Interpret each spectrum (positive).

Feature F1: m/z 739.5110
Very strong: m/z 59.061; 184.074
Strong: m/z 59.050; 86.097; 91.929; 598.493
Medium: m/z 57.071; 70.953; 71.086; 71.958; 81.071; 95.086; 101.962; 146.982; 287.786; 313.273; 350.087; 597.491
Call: Best ion formula, uncertain: C41H73NO8P+. Class: Glycerophospholipids. The selected precursor is its M+1 isotope peak. Elutes at 12.1 min.

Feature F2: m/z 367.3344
Very strong: m/z 81.071 [C6H9+]; 88.113; 91.931; 145.101 [C11H13+]; 367.336 [C27H43+ precursor]
Strong: m/z 95.086 [C7H11+]; 133.101 [C10H13+]; 159.117 [C12H15+]
Medium: m/z 50.012; 57.071 [C4H9+]; 65.977; 67.055 [C5H7+]; 83.086 [C6H11+]; 93.070 [C7H9+]; 107.086 [C8H11+]; 109.102 [C8H13+]; 135.118 [C10H15+]; 147.117 [C11H15+]
Call: Composition C27H43+; not identified further. Elutes at 10.8 min.

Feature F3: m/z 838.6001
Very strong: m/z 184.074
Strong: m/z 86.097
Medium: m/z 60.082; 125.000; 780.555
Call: By mass alone: 86.097 C5H12N+, 60.082 C3H10N+. No confident formula. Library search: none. Elutes at 11.0 min.

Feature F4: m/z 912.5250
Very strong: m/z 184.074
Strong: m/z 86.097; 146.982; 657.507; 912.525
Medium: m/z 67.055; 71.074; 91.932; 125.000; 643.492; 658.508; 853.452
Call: Precursor loses C3H9N to 853.452. By mass alone: 86.097 C5H12N+. No confident formula. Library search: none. Elutes at 10.5 min.

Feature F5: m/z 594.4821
Very strong: m/z 104.108 [C5H14NO+]
Strong: m/z 91.930; 184.074; 594.488 [C32H69NO6P+ precursor]
Medium: m/z 86.097 [C5H12N+]; 91.936; 125.001 [C2H6O4P+]
Call: Ion C32H69NO6P+, likely [M+H]+ of C32H68NO6P; structure open. Elutes at 12.0 min.

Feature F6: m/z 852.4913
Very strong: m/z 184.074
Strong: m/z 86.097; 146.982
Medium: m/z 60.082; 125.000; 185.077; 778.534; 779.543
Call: By mass alone: 86.097 C5H12N+, 60.082 C3H10N+. No confident formula. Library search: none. Elutes at 11.3 min.

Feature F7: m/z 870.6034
Very strong: m/z 184.074
Strong: m/z 86.097 [C5H12N+]
Medium: m/z 125.000 [C2H6O4P+]; 146.982; 185.077; 870.607 [C51H85NO8P+ precursor]
Call: Best ion formula, uncertain: C51H85NO8P+. Elutes at 10.5 min.

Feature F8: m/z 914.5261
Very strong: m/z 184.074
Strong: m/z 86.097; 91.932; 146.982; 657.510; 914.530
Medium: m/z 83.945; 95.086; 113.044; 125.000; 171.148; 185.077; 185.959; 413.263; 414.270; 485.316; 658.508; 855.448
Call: By mass alone: 95.086 C7H11+, 86.097 C5H12N+. No confident formula. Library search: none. Elutes at 10.7 min.

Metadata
Organism: Homo sapiens
Mass spectrometer: Q-Exactive
Preparation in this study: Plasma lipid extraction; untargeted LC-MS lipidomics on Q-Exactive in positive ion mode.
Clinical group: early-stage lung cancer
Material: plasma
Method: positive mode LC-MS, Q-Exactive
Project: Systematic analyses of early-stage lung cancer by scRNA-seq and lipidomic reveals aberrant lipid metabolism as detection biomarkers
